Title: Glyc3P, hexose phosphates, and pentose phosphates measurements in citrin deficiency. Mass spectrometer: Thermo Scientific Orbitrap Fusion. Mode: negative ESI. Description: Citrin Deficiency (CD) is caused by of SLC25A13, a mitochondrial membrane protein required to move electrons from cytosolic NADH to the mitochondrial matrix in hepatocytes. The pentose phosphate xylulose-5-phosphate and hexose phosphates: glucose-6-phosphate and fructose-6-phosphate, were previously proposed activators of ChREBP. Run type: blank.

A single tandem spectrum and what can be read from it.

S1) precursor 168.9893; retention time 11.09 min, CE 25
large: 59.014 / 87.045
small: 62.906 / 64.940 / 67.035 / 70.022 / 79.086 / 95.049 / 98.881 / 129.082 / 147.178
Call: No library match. Formula: undetermined.
